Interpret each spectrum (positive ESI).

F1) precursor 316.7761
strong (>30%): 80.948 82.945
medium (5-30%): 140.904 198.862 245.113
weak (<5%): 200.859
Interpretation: Reads as inorganic or metal-containing ion. Confidence 0.80. Elutes at 0.8 min.

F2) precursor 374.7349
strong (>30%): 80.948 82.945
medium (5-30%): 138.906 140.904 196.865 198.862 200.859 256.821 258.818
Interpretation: Reads as inorganic or metal-containing ion. Confidence 0.80. Elutes at 0.8 min.

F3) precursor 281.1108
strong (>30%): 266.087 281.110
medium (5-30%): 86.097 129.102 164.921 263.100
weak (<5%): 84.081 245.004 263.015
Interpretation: Best ion formula, uncertain: C11H18N2NaO5+. Confidence 0.53. Elutes at 0.9 min.
Structure candidates for C11H18N2O5 [M+Na]+, most likely first: COC1=C(N)CC(O)(CO)CC1=NC=C(O)CO (in silico) (16%); other (84%)
Peak assignments: m/z 281.110 C11H18N2NaO5+ (precursor); m/z 266.087 C10H15N2NaO5+•; m/z 263.100 C11H16N2NaO4+ (H2O lost); m/z 129.102 C6H13N2O+; m/z 86.097 C5H12N+; m/z 84.081 C5H10N+

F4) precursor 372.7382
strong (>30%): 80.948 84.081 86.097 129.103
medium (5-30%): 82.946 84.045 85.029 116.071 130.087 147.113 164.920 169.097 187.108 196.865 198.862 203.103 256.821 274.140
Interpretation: Reads as inorganic or metal-containing ion. This scan alone may not settle the call. Confidence 0.78. Elutes at 0.9 min.

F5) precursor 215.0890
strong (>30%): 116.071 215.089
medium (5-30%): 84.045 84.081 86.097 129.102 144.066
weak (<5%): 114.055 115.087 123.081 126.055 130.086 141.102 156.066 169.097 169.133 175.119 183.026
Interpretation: By mass alone: 156.066 C7H10NO3+, 144.066 C6H10NO3+, 141.102 C7H13N2O+. Formula: undetermined. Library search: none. Elutes at 0.9 min.

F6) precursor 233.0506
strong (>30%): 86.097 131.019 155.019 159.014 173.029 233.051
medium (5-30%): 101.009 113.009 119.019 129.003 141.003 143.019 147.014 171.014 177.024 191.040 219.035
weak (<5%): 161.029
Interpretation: Neutral losses: C2H2O to 191.040, C2H4O2 to 173.029. Formula: undetermined. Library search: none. Elutes at 0.9 min.

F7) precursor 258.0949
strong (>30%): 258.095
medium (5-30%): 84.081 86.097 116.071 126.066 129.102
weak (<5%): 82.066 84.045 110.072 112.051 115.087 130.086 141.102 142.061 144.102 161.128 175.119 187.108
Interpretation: Best ion formula, uncertain: C9H17NNaO6+. Another ion of the same compound would help confirm this. Confidence 0.70. Elutes at 1.0 min.
Peak assignments: m/z 258.095 C9H17NNaO6+ (precursor); m/z 144.102 C7H14NO2+; m/z 130.086 C6H12NO2+; m/z 116.071 C5H10NO2+; m/z 86.097 C5H12N+; m/z 84.081 C5H10N+; m/z 84.045 C4H6NO+; m/z 82.066 C5H8N+

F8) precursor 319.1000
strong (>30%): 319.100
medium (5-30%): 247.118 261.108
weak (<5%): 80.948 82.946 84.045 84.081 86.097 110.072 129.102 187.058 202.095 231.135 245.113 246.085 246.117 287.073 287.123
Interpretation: Neutral losses: CH4O to 287.073, C5H8O4 to 187.058. By mass alone: 129.102 C6H13N2O+, 110.072 C5H8N3+. Formula: undetermined. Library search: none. Elutes at 1.0 min.

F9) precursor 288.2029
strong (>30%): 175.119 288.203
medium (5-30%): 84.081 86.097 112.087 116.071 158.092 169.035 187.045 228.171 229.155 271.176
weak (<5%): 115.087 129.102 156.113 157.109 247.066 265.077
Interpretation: Likely isoleucylarginine, CCC(C)C(N)C(=O)NC(CCCN=C(N)N)C(=O)O or a close isomer (C12H25N5O3, [M+H]+). Likely class: Carboxylic acids and derivatives. Confidence 0.74. Elutes at 1.0 min.
Structure candidates for C12H25N5O3 [M+H]+, most likely first: LR dipeptide, CC(C)CC(N)C(=O)NC(CCCN=C(N)N)C(=O)O (24%); isoleucylarginine, CCC(C)C(N)C(=O)NC(CCCN=C(N)N)C(=O)O (13%); other (63%)
Peak assignments: m/z 288.203 C12H26N5O3+ (precursor); m/z 271.176 C12H23N4O3+ (NH3 lost); m/z 229.155 C11H21N2O3+ (CH5N3 lost); m/z 228.171 C11H22N3O2+ (CH4N2O lost); m/z 175.119 C6H15N4O2+; m/z 158.092 C6H12N3O2+; m/z 157.109 C6H13N4O+; m/z 156.113 C7H14N3O+; m/z 129.102 C6H13N2O+; m/z 116.071 C5H10NO2+; m/z 115.087 C5H11N2O+; m/z 112.087 C5H10N3+; m/z 86.097 C5H12N+; m/z 84.081 C5H10N+

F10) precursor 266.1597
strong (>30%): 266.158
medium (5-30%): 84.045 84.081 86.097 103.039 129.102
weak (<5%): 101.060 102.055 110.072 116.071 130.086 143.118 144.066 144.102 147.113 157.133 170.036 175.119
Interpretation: Neutral losses: C6H12O6 to 86.097. By mass alone: 157.133 C8H17N2O+, 147.113 C6H15N2O2+, 144.102 C7H14NO2+, 143.118 C7H15N2O+, 130.086 C6H12NO2+, 129.102 C6H13N2O+, 116.071 C5H10NO2+, 110.072 C5H8N3+, 103.039 C4H7O3+, 102.055 C4H8NO2+, 101.060 C5H9O2+. Formula: undetermined. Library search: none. Elutes at 1.0 min.

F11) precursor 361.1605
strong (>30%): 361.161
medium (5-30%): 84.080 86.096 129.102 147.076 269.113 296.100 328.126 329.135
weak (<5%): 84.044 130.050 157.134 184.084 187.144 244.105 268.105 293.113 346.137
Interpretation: Likely formula C15H24N2O8 ([M+H]+, ion C15H25N2O8+). Likely class: Carboxylic acids and derivatives. Confidence 0.88. Elutes at 1.0 min.
Peak assignments: m/z 361.161 C15H25N2O8+ (precursor); m/z 346.137 C14H22N2O8+•; m/z 329.135 C14H21N2O7+ (CH4O lost); m/z 328.126 C14H20N2O7+•; m/z 296.100 C13H16N2O6+•; m/z 293.113 C14H17N2O5+ (CH8O3 lost); m/z 269.113 C12H17N2O5+ (C3H8O3 lost); m/z 268.105 C12H16N2O5+•; m/z 244.105 C10H16N2O5+•; m/z 187.144 C9H19N2O2+; m/z 184.084 C8H12N2O3+•; m/z 157.134 C8H17N2O+; m/z 147.076 C5H11N2O3+; m/z 130.050 C5H8NO3+; m/z 129.102 C6H13N2O+; m/z 86.096 C5H12N+; m/z 84.080 C5H10N+; m/z 84.044 C4H6NO+

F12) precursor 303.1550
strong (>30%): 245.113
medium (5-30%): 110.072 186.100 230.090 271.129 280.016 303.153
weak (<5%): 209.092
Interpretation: Best ion formula, uncertain: C13H23N2O6+. Confidence 0.60. Elutes at 1.0 min.
Structure candidates for C13H22N2O6 [M+H]+, most likely first: Palythinol, COC1=C(NCC(=O)O)CC(O)(CO)CC1=NC(C)CO (45%); other (55%)
Peak assignments: m/z 303.153 C13H23N2O6+ (precursor); m/z 271.129 C12H19N2O5+ (CH4O lost); m/z 245.113 C10H17N2O5+ (C3H6O lost); m/z 230.090 C9H14N2O5+•; m/z 209.092 C10H13N2O3+ (C3H10O3 lost)

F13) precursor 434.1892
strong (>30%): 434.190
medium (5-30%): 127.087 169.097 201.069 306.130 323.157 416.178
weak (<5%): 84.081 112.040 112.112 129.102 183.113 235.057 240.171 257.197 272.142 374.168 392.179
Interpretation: Likely formula C17H31N5O4S2 ([M+H]+, ion C17H32N5O4S2+). Likely class: Carboxylic acids and derivatives. Confidence 0.86. Elutes at 1.0 min.
Peak assignments: m/z 434.190 C17H32N5O4S2+ (precursor); m/z 416.178 C17H30N5O3S2+ (H2O lost); m/z 392.179 C15H30N5O3S2+ (C2H2O lost); m/z 374.168 C15H28N5O2S2+ (C2H4O2 lost); m/z 323.157 C12H27N4O2S2+; m/z 306.130 C12H24N3O2S2+; m/z 272.142 C12H22N3O2S+; m/z 257.197 C12H25N4O2+; m/z 240.171 C12H22N3O2+; m/z 235.057 C8H15N2O2S2+; m/z 183.113 C9H15N2O2+; m/z 169.097 C8H13N2O2+; m/z 129.102 C6H13N2O+; m/z 127.087 C6H11N2O+; m/z 112.112 C7H14N+; m/z 112.040 C5H6NO2+; m/z 84.081 C5H10N+

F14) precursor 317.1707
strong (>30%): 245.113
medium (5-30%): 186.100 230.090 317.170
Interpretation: Likely formula C14H24N2O6 ([M+H]+, ion C14H25N2O6+). Likely class: Carboxylic acids and derivatives. Confidence 0.73. Elutes at 1.1 min.
Peak assignments: m/z 317.170 C14H25N2O6+ (precursor); m/z 245.113 C10H17N2O5+ (C4H8O lost)

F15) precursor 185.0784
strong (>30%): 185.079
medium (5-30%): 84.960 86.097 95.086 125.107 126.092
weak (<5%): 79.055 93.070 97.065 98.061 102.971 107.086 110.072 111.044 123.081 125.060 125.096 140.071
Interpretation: By mass alone: 140.071 C7H10NO2+, 111.044 C6H7O2+, 110.072 C5H8N3+. Formula: undetermined. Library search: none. Elutes at 1.2 min.

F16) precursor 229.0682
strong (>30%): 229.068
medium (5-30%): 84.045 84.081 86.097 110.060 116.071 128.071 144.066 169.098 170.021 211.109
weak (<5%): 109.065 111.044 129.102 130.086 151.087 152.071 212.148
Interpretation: By mass alone: 152.071 C8H10NO2+, 110.060 C6H8NO+. Formula: undetermined. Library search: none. Elutes at 1.2 min.

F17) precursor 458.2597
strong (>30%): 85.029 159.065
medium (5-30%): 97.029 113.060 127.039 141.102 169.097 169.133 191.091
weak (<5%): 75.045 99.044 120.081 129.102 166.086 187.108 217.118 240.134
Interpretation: Likely formula C19H36O11 ([M+NH4]+, ion C19H40NO11+). Confidence 0.80. Elutes at 1.3 min.
Peak assignments: m/z 191.091 C8H15O5+; m/z 166.086 C9H12NO2+; m/z 159.065 C7H11O4+; m/z 127.039 C6H7O3+; m/z 113.060 C6H9O2+; m/z 99.044 C5H7O2+; m/z 97.029 C5H5O2+; m/z 85.029 C4H5O2+; m/z 75.045 C3H7O2+

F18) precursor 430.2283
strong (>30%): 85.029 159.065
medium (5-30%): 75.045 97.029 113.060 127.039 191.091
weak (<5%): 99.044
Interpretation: Best ion formula, uncertain: C17H36NO11+. Confidence 0.83. Elutes at 1.3 min.
Peak assignments: m/z 191.091 C8H15O5+; m/z 159.065 C7H11O4+; m/z 127.039 C6H7O3+; m/z 113.060 C6H9O2+; m/z 99.044 C5H7O2+; m/z 97.029 C5H5O2+; m/z 85.029 C4H5O2+; m/z 75.045 C3H7O2+

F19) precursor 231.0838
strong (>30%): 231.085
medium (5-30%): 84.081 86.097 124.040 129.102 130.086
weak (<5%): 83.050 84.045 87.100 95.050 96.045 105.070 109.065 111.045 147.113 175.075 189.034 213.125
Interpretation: By mass alone: 124.040 C6H6NO2+, 105.070 C8H9+, 96.045 C5H6NO+, 95.050 C6H7O+. Formula: undetermined. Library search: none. Elutes at 1.3 min.

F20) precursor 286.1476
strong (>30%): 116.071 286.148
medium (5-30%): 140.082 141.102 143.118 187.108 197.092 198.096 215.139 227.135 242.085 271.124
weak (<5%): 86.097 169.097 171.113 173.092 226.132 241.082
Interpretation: [M+H]+ of C13H20N2O5, probably Palythene, CC=CNC1=C(OC)C(=NCC(=O)O)CC(O)(CO)C1. Likely class: Carboxylic acids and derivatives. The selected precursor is its M+1 isotope peak. Confidence 0.90. Elutes at 1.4 min.

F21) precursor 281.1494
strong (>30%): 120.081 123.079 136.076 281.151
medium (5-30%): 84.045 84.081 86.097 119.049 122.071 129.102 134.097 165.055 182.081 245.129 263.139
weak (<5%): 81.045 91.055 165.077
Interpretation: Likely formula C14H20N2O4 ([M+H]+, ion C14H21N2O4+). Likely class: Carboxylic acids and derivatives. Confidence 0.86. Elutes at 1.4 min.
Structure candidates for C14H20N2O4 [M+H]+, most likely first: 2-(5-aminopentanoylamino)-3-(4-hydroxyphenyl)propanoic acid, NCCCCC(=O)NC(Cc1ccc(O)cc1)C(=O)O (28%); Val-Tyr, CC(C)C(N)C(=O)NC(Cc1ccc(O)cc1)C(=O)O (5%); other (67%)
Peak assignments: m/z 281.151 C14H21N2O4+ (precursor); m/z 263.139 C14H19N2O3+ (H2O lost); m/z 245.129 C14H17N2O2+ (2 H2O lost); m/z 182.081 C9H12NO3+ (C5H9NO lost); m/z 165.055 C9H9O3+; m/z 136.076 C8H10NO+; m/z 134.097 C9H12N+; m/z 129.102 C6H13N2O+; m/z 120.081 C8H10N+; m/z 119.049 C8H7O+; m/z 91.055 C7H7+; m/z 86.097 C5H12N+; m/z 84.081 C5H10N+; m/z 84.045 C4H6NO+; m/z 81.045 C4H5N2+

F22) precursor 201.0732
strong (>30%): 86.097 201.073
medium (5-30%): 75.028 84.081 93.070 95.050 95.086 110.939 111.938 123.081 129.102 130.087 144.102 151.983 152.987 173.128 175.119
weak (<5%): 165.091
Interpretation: Formula: undetermined. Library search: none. Elutes at 1.5 min.

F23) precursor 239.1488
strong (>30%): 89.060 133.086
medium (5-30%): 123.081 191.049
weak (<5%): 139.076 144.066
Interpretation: [M+H]+ of C10H22O6, probably pentaethylene glycol, OCCOCCOCCOCCOCCO. Likely class: Organooxygen compounds. Confidence 0.87. Elutes at 1.5 min.
Structure candidates for C10H22O6 [M+H]+, most likely first: pentaethylene glycol, OCCOCCOCCOCCOCCO (87%); other (13%)
Peak assignments: m/z 139.076 C8H11O2+; m/z 123.081 C8H11O+; m/z 89.060 C4H9O2+ (*CCOCCO)

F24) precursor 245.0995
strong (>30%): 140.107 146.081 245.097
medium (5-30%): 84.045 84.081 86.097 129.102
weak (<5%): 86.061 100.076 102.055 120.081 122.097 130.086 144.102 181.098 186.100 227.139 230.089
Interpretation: By mass alone: 140.107 C8H14NO+, 129.102 C6H13N2O+, 122.097 C8H12N+, 120.081 C8H10N+, 102.055 C4H8NO2+, 100.076 C5H10NO+, 86.097 C5H12N+, 86.061 C4H8NO+. Formula: undetermined. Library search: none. Elutes at 1.6 min.

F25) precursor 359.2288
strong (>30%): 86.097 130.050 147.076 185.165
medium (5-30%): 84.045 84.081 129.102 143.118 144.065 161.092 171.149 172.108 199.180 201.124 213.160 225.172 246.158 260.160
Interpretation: By mass alone: 172.108 C7H14N3O2+, 171.149 C9H19N2O+, 161.092 C6H13N2O3+, 147.076 C5H11N2O3+, 144.065 C6H10NO3+, 143.118 C7H15N2O+, 130.050 C5H8NO3+, 129.102 C6H13N2O+. Formula: undetermined. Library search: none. Elutes at 1.6 min.

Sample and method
Source given for the study: environmental samples
Mass spectrometer: Q Exactive
Sample: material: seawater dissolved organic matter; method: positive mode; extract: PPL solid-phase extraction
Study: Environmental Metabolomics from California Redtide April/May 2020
